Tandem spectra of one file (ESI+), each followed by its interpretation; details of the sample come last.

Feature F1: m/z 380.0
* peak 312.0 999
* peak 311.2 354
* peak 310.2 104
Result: Likely inorganic or metal-containing ion. A better scan would help confirm this. (p = 0.78). Retention time: 38.0 min. Energy setting: 35.

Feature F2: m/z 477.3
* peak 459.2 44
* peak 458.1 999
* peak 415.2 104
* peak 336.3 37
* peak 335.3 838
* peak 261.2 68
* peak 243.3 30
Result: Tentative composition C23H43NO7P+. What was isolated is the M+1 isotope of that ion. Retention time: 38.0 min. Energy setting: 35.

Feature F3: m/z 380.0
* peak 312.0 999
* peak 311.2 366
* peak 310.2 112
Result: Likely inorganic or metal-containing ion. A better scan would help confirm this. (p = 0.78). Retention time: 38.0 min. Energy setting: 35.

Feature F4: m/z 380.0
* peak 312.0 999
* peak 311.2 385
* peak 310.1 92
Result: Likely inorganic or metal-containing ion. A better scan would help confirm this. (p = 0.78). Retention time: 38.1 min. Energy setting: 35.

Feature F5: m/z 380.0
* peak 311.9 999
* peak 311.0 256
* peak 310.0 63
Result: Likely inorganic or metal-containing ion. A better scan would help confirm this. (p = 0.78). Retention time: 38.1 min. Energy setting: 35.

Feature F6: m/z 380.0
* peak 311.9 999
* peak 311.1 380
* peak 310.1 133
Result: Likely inorganic or metal-containing ion. A better scan would help confirm this. (p = 0.78). Retention time: 38.1 min. Energy setting: 35.

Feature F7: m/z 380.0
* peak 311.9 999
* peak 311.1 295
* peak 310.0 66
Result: Likely inorganic or metal-containing ion. A better scan would help confirm this. (p = 0.78). Retention time: 38.2 min. Energy setting: 35.

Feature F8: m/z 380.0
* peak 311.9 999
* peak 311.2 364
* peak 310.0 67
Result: Likely inorganic or metal-containing ion. A better scan would help confirm this. (p = 0.78). Retention time: 38.2 min. Energy setting: 35.

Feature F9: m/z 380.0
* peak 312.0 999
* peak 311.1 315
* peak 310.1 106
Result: Likely inorganic or metal-containing ion. A better scan would help confirm this. (p = 0.78). Retention time: 38.2 min. Energy setting: 35.

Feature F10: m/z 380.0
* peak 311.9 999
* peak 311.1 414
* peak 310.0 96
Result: Likely inorganic or metal-containing ion. A better scan would help confirm this. (p = 0.78). Retention time: 38.3 min. Energy setting: 35.

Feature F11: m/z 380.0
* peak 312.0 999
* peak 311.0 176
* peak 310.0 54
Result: Likely inorganic or metal-containing ion. A better scan would help confirm this. (p = 0.78). Retention time: 38.3 min. Energy setting: 35.

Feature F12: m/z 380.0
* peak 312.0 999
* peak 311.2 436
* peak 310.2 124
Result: Likely inorganic or metal-containing ion. A better scan would help confirm this. (p = 0.78). Retention time: 38.3 min. Energy setting: 35.

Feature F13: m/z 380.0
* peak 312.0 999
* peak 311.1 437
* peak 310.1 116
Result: Likely inorganic or metal-containing ion. A better scan would help confirm this. (p = 0.78). Retention time: 38.3 min. Energy setting: 35.

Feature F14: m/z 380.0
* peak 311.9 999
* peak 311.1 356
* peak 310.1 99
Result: Likely inorganic or metal-containing ion. A better scan would help confirm this. (p = 0.78). Retention time: 38.4 min. Energy setting: 35.

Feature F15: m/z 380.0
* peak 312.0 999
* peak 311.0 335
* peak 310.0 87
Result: Likely inorganic or metal-containing ion. A better scan would help confirm this. (p = 0.78). Retention time: 38.4 min. Energy setting: 35.

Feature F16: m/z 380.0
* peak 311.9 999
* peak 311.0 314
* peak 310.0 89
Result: Likely inorganic or metal-containing ion. A better scan would help confirm this. (p = 0.78). Retention time: 38.4 min. Energy setting: 35.

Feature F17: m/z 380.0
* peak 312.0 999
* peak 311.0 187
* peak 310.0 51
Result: Likely inorganic or metal-containing ion. A better scan would help confirm this. (p = 0.78). Retention time: 38.5 min. Energy setting: 35.

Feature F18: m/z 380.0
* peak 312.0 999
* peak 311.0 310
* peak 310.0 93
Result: Likely inorganic or metal-containing ion. A better scan would help confirm this. (p = 0.78). Retention time: 38.5 min. Energy setting: 35.

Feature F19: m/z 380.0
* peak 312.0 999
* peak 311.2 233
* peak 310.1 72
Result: Likely inorganic or metal-containing ion. A better scan would help confirm this. (p = 0.78). Retention time: 38.5 min. Energy setting: 35.

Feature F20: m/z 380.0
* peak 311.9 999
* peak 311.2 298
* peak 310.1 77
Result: Likely inorganic or metal-containing ion. A better scan would help confirm this. (p = 0.78). Retention time: 38.6 min. Energy setting: 35.

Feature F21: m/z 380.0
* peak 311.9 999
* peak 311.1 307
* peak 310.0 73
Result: Likely inorganic or metal-containing ion. A better scan would help confirm this. (p = 0.78). Retention time: 38.6 min. Energy setting: 35.

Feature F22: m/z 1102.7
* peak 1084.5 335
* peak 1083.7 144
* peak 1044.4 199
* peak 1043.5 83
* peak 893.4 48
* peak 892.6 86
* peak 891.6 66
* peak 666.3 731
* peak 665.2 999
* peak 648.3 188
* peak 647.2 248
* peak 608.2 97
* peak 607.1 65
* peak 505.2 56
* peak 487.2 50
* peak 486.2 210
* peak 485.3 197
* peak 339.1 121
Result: [M+H]+ of C60H92N8O11; a weak lead is Aureobasidin A, CCC(C)C1NC(=O)C2CCCN2C(=O)C(Cc2ccccc2)N(C)C(=O)C(Cc2ccccc2)NC(=O)C(C(C)C)N(C)C(=O)C(C(C)CC)OC(=O)C(C(C)(C)O)N(C)C(=O)C(CC(C)C)NC(=O)C(C(C)C)N(C)C1=O or something close to it. Likely class: Peptidomimetics. What was isolated is the M+1 isotope of that ion. (p = 0.52). Retention time: 38.6 min. Energy setting: 35.

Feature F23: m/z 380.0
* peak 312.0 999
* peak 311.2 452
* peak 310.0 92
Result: Likely inorganic or metal-containing ion. A better scan would help confirm this. (p = 0.78). Retention time: 38.6 min. Energy setting: 35.

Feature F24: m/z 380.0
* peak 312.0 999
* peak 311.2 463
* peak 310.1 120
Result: Likely inorganic or metal-containing ion. A better scan would help confirm this. (p = 0.78). Retention time: 38.7 min. Energy setting: 35.

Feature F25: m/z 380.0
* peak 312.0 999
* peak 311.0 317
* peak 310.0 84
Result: Likely inorganic or metal-containing ion. A better scan would help confirm this. (p = 0.78). Retention time: 38.7 min. Energy setting: 35.

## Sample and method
Species named by the depositors: Spinacia oleracea
MS platform: LTQ-FT (Thermo Fisher Scientific)
Sample: tissue: leaf; cultivar: Nihon; treatment: UV cut film
Repository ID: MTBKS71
